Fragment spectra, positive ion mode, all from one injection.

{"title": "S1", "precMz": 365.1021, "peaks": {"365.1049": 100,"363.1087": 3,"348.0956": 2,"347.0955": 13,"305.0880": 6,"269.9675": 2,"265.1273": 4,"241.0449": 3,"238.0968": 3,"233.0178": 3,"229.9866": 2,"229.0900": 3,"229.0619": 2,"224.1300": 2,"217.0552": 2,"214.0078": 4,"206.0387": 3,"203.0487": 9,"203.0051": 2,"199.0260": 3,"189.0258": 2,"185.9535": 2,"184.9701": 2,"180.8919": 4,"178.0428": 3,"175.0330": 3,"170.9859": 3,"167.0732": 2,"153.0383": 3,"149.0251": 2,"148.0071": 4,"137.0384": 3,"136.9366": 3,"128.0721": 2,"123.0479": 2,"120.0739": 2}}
The ion is C12H22NaO11+. A better scan would help confirm this. RT = 0.3 min

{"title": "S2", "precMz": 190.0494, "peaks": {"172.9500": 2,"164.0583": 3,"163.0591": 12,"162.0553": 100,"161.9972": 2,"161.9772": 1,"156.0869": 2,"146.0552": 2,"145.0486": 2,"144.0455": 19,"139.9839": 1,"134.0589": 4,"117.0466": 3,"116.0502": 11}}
Likely formula C10H7NO3 ([M+H]+, ion C10H8NO3+). A better scan would help confirm this. RT = 1.5 min.
Candidates for C10H7NO3 [M+H]+, with the chance of each: Kynurenic acid, O=C(O)c1cc(=O)c2ccccc2[nH]1: 0.25; 8-hydroxy-2-quinolinecarboxylic acid, O=C(O)c1ccc2cccc(O)c2n1: 0.07; none of these: 0.68
Peak formulas, by exact mass: 116.0502: C8H6N+ (loss of C2H2O3); 134.0589: C8H8NO+ (loss of C2O2); 162.0553: C9H8NO2+ (loss of CO)

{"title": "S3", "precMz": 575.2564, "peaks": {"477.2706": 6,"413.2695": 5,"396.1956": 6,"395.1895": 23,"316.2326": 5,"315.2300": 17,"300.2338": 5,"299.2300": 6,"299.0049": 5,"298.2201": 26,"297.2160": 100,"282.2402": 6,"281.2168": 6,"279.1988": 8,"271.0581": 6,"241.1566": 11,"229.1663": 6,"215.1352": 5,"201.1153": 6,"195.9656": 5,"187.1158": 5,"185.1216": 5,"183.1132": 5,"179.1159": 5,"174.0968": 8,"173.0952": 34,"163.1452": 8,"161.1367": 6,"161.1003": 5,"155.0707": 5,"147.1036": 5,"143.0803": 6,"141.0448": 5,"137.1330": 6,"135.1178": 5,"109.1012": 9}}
Ion formula probably C30H35N6O6+. A better scan would help confirm this. RT = 3.6 min

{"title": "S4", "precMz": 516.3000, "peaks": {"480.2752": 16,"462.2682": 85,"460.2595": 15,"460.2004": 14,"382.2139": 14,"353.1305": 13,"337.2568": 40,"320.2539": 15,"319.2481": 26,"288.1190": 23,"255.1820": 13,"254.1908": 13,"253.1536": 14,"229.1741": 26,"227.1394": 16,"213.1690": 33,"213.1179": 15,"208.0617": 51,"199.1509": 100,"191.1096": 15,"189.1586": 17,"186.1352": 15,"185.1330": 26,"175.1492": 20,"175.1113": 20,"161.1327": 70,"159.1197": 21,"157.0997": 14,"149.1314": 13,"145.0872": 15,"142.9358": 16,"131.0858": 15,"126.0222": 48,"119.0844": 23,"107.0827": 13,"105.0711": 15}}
Tentatively Taurocholic acid, CC(CCC(=O)NCCS(=O)(=O)O)C1CCC2C3C(O)CC4CC(O)CCC4(C)C3CC(O)C12C or a related isomer (C26H45NO7S, [M+H]+). Likely class: Steroids and steroid derivatives. RT = 3.9 min.
Candidates for C26H45NO7S [M+H]+, with the chance of each: taurohyocholic acid, CC(CCC(=O)NCCS(=O)(=O)O)C1CCC2C3C(O)C(O)C4CC(O)CCC4(C)C3CCC12C: 0.07; Taurocholic acid, CC(CCC(=O)NCCS(=O)(=O)O)C1CCC2C3C(O)CC4CC(O)CCC4(C)C3CC(O)C12C: 0.04; CC(CCC(=O)NCCS(=O)(=O)O)C1CCC2C3(O)CCC4CC(O)CCC4(C)C3CC(O)C12C: 0.04; none of these: 0.85
Peak formulas, by exact mass: 119.0844: C9H11+; 126.0222: C2H8NO3S+; 131.0858: C10H11+; 149.1314: C11H17+; 157.0997: C12H13+; 159.1197: C9H19S+; 161.1327: C12H17+; 175.1113: C12H15O+; 175.1492: C13H19+; 185.1330: C14H17+; 191.1096: C9H19O2S+; 199.1509: C12H23S+; 208.0617: C10H10NO4+; 254.1908: C18H24N+; 319.2481: C17H35O5+; 462.2682: C26H40NO4S+ (loss of 3 H2O); 480.2752: C26H42NO5S+ (loss of 2 H2O)

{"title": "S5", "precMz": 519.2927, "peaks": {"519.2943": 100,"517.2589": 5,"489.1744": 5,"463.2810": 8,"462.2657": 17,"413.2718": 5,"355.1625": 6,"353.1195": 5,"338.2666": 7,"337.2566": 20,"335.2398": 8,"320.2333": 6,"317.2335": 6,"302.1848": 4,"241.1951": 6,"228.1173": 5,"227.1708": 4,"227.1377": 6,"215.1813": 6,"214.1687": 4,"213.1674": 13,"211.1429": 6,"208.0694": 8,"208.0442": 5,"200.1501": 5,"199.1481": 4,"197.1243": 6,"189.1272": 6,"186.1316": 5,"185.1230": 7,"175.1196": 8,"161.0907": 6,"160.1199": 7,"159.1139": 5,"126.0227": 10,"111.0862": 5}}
Small ions: 161.0907 C6H13N2O3+. RT = 4.1 min

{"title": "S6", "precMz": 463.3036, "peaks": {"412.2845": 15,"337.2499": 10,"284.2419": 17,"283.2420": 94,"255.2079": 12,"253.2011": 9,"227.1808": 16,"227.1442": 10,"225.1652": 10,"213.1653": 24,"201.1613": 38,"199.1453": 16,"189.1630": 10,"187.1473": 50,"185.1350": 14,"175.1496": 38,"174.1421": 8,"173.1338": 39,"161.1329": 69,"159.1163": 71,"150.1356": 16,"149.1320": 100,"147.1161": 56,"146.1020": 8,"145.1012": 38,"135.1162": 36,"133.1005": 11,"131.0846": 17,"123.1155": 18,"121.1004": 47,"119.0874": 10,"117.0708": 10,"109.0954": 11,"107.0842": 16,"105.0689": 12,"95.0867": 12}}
Ion formula probably C27H43O6+. Likely class: Steroids and steroid derivatives. RT = 4.6 min.
Peak formulas, by exact mass: 95.0867: C7H11+; 105.0689: C8H9+; 107.0842: C8H11+; 117.0708: C9H9+; 121.1004: C9H13+; 123.1155: C9H15+; 131.0846: C10H11+; 133.1005: C10H13+; 135.1162: C10H15+; 145.1012: C11H13+; 147.1161: C11H15+; 149.1320: C11H17+; 159.1163: C12H15+; 161.1329: C12H17+; 187.1473: C14H19+; 189.1630: C14H21+; 225.1652: C17H21+; 227.1442: C16H19O+; 227.1808: C17H23+; 283.2420: C21H31+; 337.2499: C24H33O+

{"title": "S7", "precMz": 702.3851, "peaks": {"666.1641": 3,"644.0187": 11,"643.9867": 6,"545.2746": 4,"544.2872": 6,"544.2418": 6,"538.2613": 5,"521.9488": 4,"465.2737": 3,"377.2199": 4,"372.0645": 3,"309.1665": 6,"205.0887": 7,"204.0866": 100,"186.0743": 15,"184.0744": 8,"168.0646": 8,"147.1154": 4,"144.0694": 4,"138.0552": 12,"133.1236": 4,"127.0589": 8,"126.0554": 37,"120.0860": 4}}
Ion formula probably C38H56NO11+. RT = 4.8 min.
Peak formulas, by exact mass: 126.0554: C6H8NO2+; 138.0552: C7H8NO2+; 168.0646: C8H10NO3+; 184.0744: C12H10NO+; 186.0743: C8H12NO4+; 204.0866: C8H14NO5+; 309.1665: C17H25O5+; 538.2613: C27H40NO10+; 544.2872: C30H42NO8+

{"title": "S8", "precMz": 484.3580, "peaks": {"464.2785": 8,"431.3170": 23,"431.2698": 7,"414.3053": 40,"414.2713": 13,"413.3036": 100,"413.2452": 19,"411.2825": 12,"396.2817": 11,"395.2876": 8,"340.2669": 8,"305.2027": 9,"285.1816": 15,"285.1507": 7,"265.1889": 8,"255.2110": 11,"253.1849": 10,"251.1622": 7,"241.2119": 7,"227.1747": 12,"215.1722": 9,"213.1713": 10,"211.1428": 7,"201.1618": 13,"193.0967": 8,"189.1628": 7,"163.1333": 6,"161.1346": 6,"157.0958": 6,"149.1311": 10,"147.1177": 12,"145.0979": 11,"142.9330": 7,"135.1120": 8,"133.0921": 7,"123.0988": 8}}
Tentatively CC(CCCC(CO)C(=O)O)C1CCC2C3C(O)CC4CC(O)CCC4(C)C3CC(O)C12C or a related isomer (C27H46O6, [M+NH4]+). RT = 5.0 min.
Candidates for C27H46O6 [M+NH4]+, with the chance of each: CC(CCCC(CO)C(=O)O)C1CCC2C3C(O)CC4CC(O)CCC4(C)C3CC(O)C12C: 0.13; CC(CCC(O)C(C)C(=O)O)C1CCC2C3C(O)CC4CC(O)CCC4(C)C3CC(O)C12C: 0.06; none of these: 0.81
Peak formulas, by exact mass: 147.1177: C11H15+; 149.1311: C11H17+; 163.1333: C8H19O3+; 189.1628: C14H21+; 201.1618: C15H21+; 251.1622: C15H23O3+; 255.2110: C19H27+; 413.3036: C27H41O3+ (loss of H9NO3); 431.3170: C27H43O4+ (loss of 2 H2O + NH3)

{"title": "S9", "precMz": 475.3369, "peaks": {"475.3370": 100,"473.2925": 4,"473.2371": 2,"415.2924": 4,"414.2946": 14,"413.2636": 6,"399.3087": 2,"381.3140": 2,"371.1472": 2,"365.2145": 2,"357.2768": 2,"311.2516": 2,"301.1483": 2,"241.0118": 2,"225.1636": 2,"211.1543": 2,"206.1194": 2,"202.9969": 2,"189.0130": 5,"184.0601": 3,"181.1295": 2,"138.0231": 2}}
The ion is C27H48NaO5+. This ion alone may not settle the call. RT = 5.1 min

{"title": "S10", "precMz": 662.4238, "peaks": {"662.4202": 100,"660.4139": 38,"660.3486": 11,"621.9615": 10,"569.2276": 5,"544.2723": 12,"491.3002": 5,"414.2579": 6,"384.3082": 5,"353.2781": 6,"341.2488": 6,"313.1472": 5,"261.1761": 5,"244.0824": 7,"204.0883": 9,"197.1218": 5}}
The ion is C35H61NNaO9+. This ion alone may not settle the call. RT = 5.1 min

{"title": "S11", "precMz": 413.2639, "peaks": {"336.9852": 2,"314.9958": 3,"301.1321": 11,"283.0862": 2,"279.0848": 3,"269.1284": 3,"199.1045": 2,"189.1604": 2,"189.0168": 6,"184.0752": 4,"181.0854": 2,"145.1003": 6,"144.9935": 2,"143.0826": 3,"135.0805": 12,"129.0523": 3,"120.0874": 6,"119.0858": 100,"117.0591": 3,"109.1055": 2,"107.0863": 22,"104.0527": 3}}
Tentatively 7alpha-hydroxy-3-oxo-5beta-cholan-24-oate, CC(CCC(=O)O)C1CCC2C3C(O)CC4CC(=O)CCC4(C)C3CCC12C or a related isomer (C24H38O4, [M+Na]+). RT = 5.4 min.
Candidates for C24H38O4 [M+Na]+, with the chance of each: 7alpha-hydroxy-3-oxo-5beta-cholan-24-oate, CC(CCC(=O)O)C1CCC2C3C(O)CC4CC(=O)CCC4(C)C3CCC12C: 0.25; CC(CCC(=O)O)C1CCC2C3CC(=O)C4CC(O)CCC4(C)C3CCC12C: 0.17; Apocholic acid, CC(CCC(=O)O)C1CCC2=C3CCC4CC(O)CCC4(C)C3CC(O)C21C: 0.13; 3beta-Hydroxy-11-oxo-5beta-cholan-24-oic Acid, CC(CCC(=O)O)C1CCC2C3CCC4CC(O)CCC4(C)C3C(=O)CC12C: 0.07; none of these: 0.38
Peak formulas, by exact mass: 107.0863: C8H11+; 119.0858: C9H11+; 135.0805: C9H11O+; 145.1003: C11H13+

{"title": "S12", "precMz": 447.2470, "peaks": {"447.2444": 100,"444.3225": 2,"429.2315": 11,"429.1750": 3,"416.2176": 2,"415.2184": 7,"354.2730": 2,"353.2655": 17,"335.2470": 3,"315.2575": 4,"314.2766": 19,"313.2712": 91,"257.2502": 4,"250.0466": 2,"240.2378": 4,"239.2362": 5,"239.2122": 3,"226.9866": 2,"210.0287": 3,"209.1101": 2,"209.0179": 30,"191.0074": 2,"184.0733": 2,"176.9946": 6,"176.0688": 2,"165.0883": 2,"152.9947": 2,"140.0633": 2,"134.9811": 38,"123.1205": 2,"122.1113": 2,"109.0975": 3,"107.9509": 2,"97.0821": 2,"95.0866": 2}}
Tentatively CCCCCCCCCCCCCCCC(=O)OCC(O)COP(=O)(O)OC or a related isomer (C20H41O7P, [M+Na]+). Likely class: Glycerophospholipids. RT = 6.9 min.
Candidates for C20H41O7P [M+Na]+, with the chance of each: CCCCCCCCCCCCCCCC(=O)OCC(O)COP(=O)(O)OC: 0.59; CCCCCCCCCCCCCCCC(=O)OC(CO)COP(=O)(O)OC (in silico): 0.04; none of these: 0.37
Peak formulas, by exact mass: 134.9811: CH5NaO4P+; 209.0179: C4H11NaO6P+; 239.2362: C16H31O+; 313.2712: C19H37O3+; 353.2655: C19H38NaO4+ (loss of CH3O3P); 415.2184: C19H37NaO6P+ (loss of CH4O); 447.2444: C20H41NaO7P+ precursor

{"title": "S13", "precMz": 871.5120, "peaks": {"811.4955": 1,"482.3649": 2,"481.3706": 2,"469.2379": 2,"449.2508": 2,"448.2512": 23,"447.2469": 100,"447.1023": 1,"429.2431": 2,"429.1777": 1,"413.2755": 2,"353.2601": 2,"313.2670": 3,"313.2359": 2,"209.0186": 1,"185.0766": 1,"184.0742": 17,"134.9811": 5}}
Ion formula probably C40H82NaO14P2+. RT = 6.9 min.
Peak formulas, by exact mass: 134.9811: CH5NaO4P+

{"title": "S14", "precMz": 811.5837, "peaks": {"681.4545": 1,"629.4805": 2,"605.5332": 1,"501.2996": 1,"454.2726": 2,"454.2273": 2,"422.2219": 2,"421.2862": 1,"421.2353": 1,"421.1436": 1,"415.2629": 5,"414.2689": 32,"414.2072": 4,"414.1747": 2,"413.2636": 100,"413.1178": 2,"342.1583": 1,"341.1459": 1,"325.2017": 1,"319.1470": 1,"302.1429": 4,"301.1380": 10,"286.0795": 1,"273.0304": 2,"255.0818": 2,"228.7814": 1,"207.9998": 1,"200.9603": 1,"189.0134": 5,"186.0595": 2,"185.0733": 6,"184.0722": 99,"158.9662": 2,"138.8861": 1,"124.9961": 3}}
Ion formula probably C43H85N2NaO8P+. A better scan would help confirm this. RT = 7.4 min

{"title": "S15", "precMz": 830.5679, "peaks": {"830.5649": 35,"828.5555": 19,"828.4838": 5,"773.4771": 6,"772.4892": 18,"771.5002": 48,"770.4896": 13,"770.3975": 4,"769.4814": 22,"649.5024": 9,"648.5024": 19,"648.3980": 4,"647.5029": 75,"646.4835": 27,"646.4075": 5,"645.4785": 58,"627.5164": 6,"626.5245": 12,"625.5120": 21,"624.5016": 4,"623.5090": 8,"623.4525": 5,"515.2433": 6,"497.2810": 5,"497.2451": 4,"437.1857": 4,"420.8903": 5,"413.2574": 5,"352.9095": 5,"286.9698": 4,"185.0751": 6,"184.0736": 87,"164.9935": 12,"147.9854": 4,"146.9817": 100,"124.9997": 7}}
Likely the lipid PC 38:5 (C46H82NO8P, [M+Na]+). RT = 8.1 min.
Peak formulas, by exact mass: 146.9817: C2H5NaO4P+; 497.2810: C28H43NaO4P+; 772.4892: C42H72NNaO8P+ (loss of C4H10); 830.5649: C46H82NNaO8P+ precursor

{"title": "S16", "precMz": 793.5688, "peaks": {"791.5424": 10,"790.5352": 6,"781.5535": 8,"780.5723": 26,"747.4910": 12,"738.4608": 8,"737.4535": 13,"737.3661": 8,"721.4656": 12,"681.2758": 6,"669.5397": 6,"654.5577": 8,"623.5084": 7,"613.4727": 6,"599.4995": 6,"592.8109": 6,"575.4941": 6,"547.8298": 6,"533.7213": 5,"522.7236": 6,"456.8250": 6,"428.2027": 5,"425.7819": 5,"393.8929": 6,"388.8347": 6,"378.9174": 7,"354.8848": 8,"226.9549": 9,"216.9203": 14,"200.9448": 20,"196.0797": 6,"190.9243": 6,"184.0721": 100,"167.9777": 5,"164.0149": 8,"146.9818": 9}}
Ion formula probably C41H82N2O10P+. RT = 8.9 min.
Peak formulas, by exact mass: 184.0721: C5H15NO4P+; 196.0797: C6H14NO6+; 654.5577: C39H77NO4P+

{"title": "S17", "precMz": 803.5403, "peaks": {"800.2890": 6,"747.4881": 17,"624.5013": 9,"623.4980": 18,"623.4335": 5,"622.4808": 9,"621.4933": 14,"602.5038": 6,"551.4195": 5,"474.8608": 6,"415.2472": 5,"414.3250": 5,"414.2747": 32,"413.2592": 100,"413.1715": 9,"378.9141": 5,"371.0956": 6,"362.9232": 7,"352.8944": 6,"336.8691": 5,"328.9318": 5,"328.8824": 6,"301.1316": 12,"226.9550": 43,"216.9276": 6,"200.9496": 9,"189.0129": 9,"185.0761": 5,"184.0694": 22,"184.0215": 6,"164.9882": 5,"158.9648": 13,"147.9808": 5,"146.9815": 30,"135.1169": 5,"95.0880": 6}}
Ion formula probably C48H76NaO8+. Much of the strong signal is not assigned to this ion. RT = 9.2 min

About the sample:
Source given for the study: animalia
Instrument: maXis
Preparation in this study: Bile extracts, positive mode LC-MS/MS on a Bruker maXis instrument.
Method: positive mode LC-MS/MS, maXis
Material: bile
Project: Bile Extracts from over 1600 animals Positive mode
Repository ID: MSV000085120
